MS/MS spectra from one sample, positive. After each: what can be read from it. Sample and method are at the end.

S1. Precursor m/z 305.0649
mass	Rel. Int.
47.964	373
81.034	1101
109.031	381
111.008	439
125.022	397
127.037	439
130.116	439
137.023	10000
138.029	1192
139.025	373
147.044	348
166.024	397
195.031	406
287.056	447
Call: Likely formula C15H12O7 ([M+H]+, ion C15H13O7+). A better scan would help confirm this. (p = 0.74). It comes off at 309 s.
Annotated peaks: 287.056 C15H11O6+ | 137.023 C7H5O3+ | 111.008 C5H3O3+ | 81.034 C5H5O+

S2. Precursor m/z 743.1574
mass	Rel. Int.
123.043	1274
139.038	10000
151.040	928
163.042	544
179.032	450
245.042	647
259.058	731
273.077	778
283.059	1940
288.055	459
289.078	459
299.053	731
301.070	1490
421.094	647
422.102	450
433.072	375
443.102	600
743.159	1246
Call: Ion formula probably C36H32NaO16+. A better scan would help confirm this. (p = 0.76). It comes off at 309 s.
Annotated peaks: 743.159 precursor | 301.070 C16H13O6+ | 299.053 C14H12NaO6+ | 289.078 C8H17O11+ | 283.059 C16H11O5+ | 273.077 C15H13O5+ | 259.058 C12H12NaO5+ | 245.042 C11H10NaO5+ | 179.032 C7H8NaO4+ | 139.038 C7H7O3+

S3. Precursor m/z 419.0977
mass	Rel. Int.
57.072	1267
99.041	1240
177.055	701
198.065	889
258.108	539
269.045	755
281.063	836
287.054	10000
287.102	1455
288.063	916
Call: Ion formula probably C20H19O10+. A better scan would help confirm this. (p = 0.86). It comes off at 316 s.
Annotated peaks: 287.054 C15H11O6+ | 269.045 C15H9O5+ | 177.055 C10H9O3+

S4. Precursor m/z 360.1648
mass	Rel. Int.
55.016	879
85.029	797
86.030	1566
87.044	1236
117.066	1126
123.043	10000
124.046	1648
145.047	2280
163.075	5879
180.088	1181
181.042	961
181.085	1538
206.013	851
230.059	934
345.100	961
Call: By mass alone: 117.066 C4H9N2O2+, 87.044 C4H7O2+, 85.029 C4H5O2+. It comes off at 321 s.

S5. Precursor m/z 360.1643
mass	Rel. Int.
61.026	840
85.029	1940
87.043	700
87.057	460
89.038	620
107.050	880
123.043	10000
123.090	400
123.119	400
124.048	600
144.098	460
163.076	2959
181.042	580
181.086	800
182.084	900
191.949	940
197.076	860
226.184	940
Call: By mass alone: 89.038 C7H5+, 85.029 C4H5O2+. It comes off at 323 s.

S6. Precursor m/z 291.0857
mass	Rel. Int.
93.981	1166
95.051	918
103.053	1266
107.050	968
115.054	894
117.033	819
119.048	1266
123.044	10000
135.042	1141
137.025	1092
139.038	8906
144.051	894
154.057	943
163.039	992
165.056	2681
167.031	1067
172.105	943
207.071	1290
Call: [M+H]+ of C15H14O6; best candidate, uncertain: epicatechin, Oc1cc(O)c2c(c1)OC(c1ccc(O)c(O)c1)C(O)C2. It comes off at 329 s.

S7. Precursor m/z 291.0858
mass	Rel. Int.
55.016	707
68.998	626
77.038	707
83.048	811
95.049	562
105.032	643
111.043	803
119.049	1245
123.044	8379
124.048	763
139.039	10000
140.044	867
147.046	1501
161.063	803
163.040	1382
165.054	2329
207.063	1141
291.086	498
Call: [M+H]+ of C15H14O6; best candidate, uncertain: epicatechin, Oc1cc(O)c2c(c1)OC(c1ccc(O)c(O)c1)C(O)C2. A better scan would help confirm this. (p = 0.54). It comes off at 330 s.
Structure candidates for C15H14O6 [M+H]+, most likely first: epicatechin, Oc1cc(O)c2c(c1)OC(c1ccc(O)c(O)c1)C(O)C2 0.54 | something else 0.46
Annotated peaks: 291.086 precursor | 165.054 C9H9O3+ | 163.040 C9H7O3+ | 139.039 C7H7O3+ | 123.044 C7H7O2+ | 119.049 C8H7O+ | 95.049 C6H7O+ | 77.038 C6H5+ | 68.998 C3HO2+

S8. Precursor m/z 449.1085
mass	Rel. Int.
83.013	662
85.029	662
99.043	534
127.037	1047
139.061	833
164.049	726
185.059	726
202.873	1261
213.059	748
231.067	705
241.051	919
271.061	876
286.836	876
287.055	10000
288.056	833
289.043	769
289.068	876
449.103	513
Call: Ion formula probably C21H21O11+. A better scan would help confirm this. (p = 0.79). It comes off at 332 s.
Annotated peaks: 449.103 precursor | 287.055 C15H11O6+ | 271.061 C15H11O5+ | 185.059 C12H9O2+ | 139.061 C4H11O5+ | 85.029 C4H5O2+ | 83.013 C4H3O2+

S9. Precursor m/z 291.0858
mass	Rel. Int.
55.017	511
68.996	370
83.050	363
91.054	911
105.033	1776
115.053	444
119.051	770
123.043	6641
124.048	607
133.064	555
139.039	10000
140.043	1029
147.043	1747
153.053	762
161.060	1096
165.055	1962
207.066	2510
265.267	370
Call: [M+H]+ of C15H14O6, probably epicatechin, Oc1cc(O)c2c(c1)OC(c1ccc(O)c(O)c1)C(O)C2. Class: Flavonoids. (p = 0.80). It comes off at 347 s.
Structure candidates for C15H14O6 [M+H]+, most likely first: epicatechin, Oc1cc(O)c2c(c1)OC(c1ccc(O)c(O)c1)C(O)C2 0.80 | something else 0.20
Annotated peaks: 207.066 C11H11O4+ | 165.055 C9H9O3+ | 161.060 C10H9O2+ | 139.039 C7H7O3+ | 133.064 C9H9O+ | 123.043 C7H7O2+ | 105.033 C7H5O+ | 91.054 C7H7+ benzyl/tropylium

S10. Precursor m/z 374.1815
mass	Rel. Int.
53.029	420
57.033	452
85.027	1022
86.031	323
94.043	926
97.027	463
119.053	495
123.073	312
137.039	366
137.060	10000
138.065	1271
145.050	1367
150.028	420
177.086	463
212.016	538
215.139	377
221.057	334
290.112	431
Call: Ion formula probably C17H28NO8+. A better scan would help confirm this. (p = 0.68). It comes off at 352 s.
Annotated peaks: 145.050 C6H9O4+ | 137.060 C8H9O2+ | 97.027 C5H5O2+ | 57.033 C3H5O+

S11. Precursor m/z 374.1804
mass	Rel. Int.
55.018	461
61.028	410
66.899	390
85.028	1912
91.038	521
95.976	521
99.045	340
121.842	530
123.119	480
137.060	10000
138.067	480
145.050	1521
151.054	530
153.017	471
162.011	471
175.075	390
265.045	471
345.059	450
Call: [M+NH4]+ of C17H24O8; a weak lead is Zingerone I(2)-glucopyranoside, COc1cc(CCC(C)=O)ccc1OC1OC(CO)C(O)C(O)C1O or something close to it. Class: Organooxygen compounds. A better scan would help confirm this. (p = 0.62). It comes off at 352 s.
Structure candidates for C17H24O8 [M+NH4]+, most likely first: Zingerone I(2)-glucopyranoside, COc1cc(CCC(C)=O)ccc1OC1OC(CO)C(O)C(O)C1O 0.62 | something else 0.38
Annotated peaks: 151.054 C12H7+ | 145.050 C6H9O4+ | 137.060 C8H9O2+ | 91.038 C3H7O3+ | 85.028 C4H5O2+ | 61.028 C2H5O2+ | 55.018 C3H3O+

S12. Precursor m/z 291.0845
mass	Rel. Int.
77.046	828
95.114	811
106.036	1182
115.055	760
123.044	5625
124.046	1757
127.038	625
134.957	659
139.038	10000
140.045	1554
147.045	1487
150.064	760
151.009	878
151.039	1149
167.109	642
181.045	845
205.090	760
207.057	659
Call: Ion formula probably C15H15O6+. (p = 0.86). It comes off at 353 s.
Structure candidates for C15H14O6 [M+H]+, most likely first: epicatechin, Oc1cc(O)c2c(c1)OC(c1ccc(O)c(O)c1)C(O)C2 0.26 | 3`,4,4`,5,7-Pentahydroxyflavan, Oc1cc(O)c2c(c1)OC(c1ccc(O)c(O)c1)CC2O 0.03 | something else 0.71
Annotated peaks: 151.039 C8H7O3+ | 139.038 C7H7O3+ | 123.044 C7H7O2+ | 115.055 C9H7+

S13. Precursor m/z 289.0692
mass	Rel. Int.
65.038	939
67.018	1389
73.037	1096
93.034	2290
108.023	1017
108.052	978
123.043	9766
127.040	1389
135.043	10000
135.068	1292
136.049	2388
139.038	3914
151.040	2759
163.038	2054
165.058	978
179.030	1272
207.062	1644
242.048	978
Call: The ion is C15H13O6+. A better scan would help confirm this. It comes off at 361 s.

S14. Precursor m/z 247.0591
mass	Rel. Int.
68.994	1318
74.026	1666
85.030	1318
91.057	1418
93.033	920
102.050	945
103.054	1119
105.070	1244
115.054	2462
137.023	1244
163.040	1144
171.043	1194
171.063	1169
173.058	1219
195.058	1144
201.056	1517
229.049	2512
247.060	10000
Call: Likely formula C13H10O5 ([M+H]+, ion C13H11O5+). It comes off at 361 s.

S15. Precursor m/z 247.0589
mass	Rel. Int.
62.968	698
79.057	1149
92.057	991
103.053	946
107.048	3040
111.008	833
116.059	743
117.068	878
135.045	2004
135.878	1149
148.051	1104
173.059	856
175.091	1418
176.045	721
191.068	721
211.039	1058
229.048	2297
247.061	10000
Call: Ion formula probably C13H11O5+. It comes off at 362 s.

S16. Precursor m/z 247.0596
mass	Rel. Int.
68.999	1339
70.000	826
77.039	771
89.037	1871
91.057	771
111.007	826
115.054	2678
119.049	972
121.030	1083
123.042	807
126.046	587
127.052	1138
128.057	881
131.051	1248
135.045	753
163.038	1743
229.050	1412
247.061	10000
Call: [M+H]+ of C13H10O5; best candidate, uncertain: hispidin, O=c1cc(O)cc(C=Cc2ccc(O)c(O)c2)o1. It comes off at 362 s.

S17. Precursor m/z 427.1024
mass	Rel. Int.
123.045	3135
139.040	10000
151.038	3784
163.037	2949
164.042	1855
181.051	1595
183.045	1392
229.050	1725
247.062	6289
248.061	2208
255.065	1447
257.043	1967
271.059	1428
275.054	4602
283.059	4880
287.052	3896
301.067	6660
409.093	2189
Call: The ion is C22H19O9+. A better scan would help confirm this. It comes off at 363 s.

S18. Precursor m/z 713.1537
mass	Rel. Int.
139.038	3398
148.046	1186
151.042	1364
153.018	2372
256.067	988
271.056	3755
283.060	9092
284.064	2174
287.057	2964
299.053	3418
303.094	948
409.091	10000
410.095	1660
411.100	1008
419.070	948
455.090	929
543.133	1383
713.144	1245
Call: Ion formula probably C34H33O15S+. A better scan would help confirm this. (p = 0.78). It comes off at 363 s.
Annotated peaks: 409.091 C22H17O8+ | 299.053 C20H11OS+ | 283.060 C16H11O5+ | 153.018 C7H5O4+ | 151.042 C5H11O3S+

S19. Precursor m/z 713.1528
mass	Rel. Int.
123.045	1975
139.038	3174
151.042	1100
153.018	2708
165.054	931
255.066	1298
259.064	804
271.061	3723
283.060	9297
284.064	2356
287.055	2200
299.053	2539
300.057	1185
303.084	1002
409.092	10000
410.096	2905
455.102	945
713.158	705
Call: Ion formula probably C34H33O15S+. A better scan would help confirm this. (p = 0.77). It comes off at 364 s.
Annotated peaks: 713.158 precursor | 409.092 C22H17O8+ | 303.084 C20H15OS+ | 299.053 C20H11OS+ | 287.055 C15H11O6+ | 283.060 C16H11O5+ | 259.064 C11H15O5S+ | 255.066 C15H11O4+ | 165.054 C9H9O3+ | 153.018 C7H5O4+ | 151.042 C5H11O3S+

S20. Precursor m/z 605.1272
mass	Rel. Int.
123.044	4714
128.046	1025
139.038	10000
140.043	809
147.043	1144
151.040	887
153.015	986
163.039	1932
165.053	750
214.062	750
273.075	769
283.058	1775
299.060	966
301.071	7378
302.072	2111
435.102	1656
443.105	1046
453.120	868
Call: Likely formula C31H24O13 ([M+H]+, ion C31H25O13+). A better scan would help confirm this. (p = 0.75). It comes off at 364 s.
Annotated peaks: 301.071 C16H13O6+ | 163.039 C9H7O3+ | 151.040 C8H7O3+ | 139.038 C7H7O3+ | 123.044 C7H7O2+

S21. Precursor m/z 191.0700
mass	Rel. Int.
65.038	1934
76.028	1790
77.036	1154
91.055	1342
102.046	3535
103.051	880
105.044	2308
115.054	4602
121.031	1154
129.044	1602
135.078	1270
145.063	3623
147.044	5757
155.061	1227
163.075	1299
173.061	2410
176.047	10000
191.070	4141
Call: Ion formula probably C11H11O3+. A better scan would help confirm this. (p = 0.86). It comes off at 375 s.
Annotated peaks: 191.070 precursor | 176.047 C10H8O3+• | 163.075 C10H11O2+ | 147.044 C9H7O2+ | 115.054 C9H7+ | 102.046 C8H6+• | 91.055 C7H7+ | 65.038 C5H5+

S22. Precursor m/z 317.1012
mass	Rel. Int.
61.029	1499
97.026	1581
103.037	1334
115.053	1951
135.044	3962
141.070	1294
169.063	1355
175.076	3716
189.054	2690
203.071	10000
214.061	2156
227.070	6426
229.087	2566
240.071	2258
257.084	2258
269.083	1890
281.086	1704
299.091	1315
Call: Likely formula C17H16O6 ([M+H]+, ion C17H17O6+). (p = 0.89). It comes off at 379 s.
Annotated peaks: 299.091 C17H15O5+ | 229.087 C14H13O3+ | 227.070 C14H11O3+ | 203.071 C12H11O3+ | 189.054 C11H9O3+ | 175.076 C11H11O2+ | 141.070 C11H9+ | 135.044 C8H7O2+ | 115.053 C9H7+ | 61.029 C2H5O2+

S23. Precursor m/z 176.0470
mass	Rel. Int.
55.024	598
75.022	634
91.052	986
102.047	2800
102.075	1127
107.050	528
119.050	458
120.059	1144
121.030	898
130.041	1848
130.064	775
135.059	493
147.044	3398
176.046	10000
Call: Losses from the precursor: CH2O2 to 130.041, C2H2O3 to 102.047. Ranked ion formulas (unconfirmed): C6H11NO3P+ 0.30. It comes off at 379 s.

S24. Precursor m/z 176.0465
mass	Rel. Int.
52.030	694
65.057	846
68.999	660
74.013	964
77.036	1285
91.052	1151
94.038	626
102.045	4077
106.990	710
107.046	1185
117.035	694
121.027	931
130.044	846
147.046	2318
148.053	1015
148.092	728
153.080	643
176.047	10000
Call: Losses from the precursor: CO to 148.053. It comes off at 380 s.

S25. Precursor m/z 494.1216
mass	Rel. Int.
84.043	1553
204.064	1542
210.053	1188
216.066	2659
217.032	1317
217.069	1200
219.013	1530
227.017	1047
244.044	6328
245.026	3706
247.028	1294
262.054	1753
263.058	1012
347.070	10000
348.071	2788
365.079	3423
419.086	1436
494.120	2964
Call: Likely formula C21H23N3O9S ([M+H]+, ion C21H24N3O9S+). Class: Carboxylic acids and derivatives. (p = 0.79). It comes off at 384 s.
Structure candidates for C21H23N3O9S [M+H]+, most likely first: CC1=C(SCC(NC(=O)CCC(N)C(=O)O)C(=O)NCC(=O)O)C(=O)c2c(O)cccc2C1=O 0.50 | something else 0.50
Annotated peaks: 494.120 precursor | 365.079 C16H17N2O6S+ | 347.070 C16H15N2O5S+ | 262.054 C13H12NO3S+ | 247.028 C9H11O6S+ | 245.026 C13H9O3S+ | 244.044 C9H10NO7+ | 227.017 C13H7O2S+ | 219.013 C7H7O8+ | 217.032 C12H9O2S+

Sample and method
Source: Nepenthes x ventrata
Mass spectrometer: Bruker Daltonics maXis series
Study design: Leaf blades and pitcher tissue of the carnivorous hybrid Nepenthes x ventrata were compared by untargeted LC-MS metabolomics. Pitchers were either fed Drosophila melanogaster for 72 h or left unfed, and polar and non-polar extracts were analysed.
Sample metadata: material: pitcher tissue; method: concentrated injection, positive mode; time: 72 h; treatment: untreated (no prey); extract: polar (methanol buffer)
Title: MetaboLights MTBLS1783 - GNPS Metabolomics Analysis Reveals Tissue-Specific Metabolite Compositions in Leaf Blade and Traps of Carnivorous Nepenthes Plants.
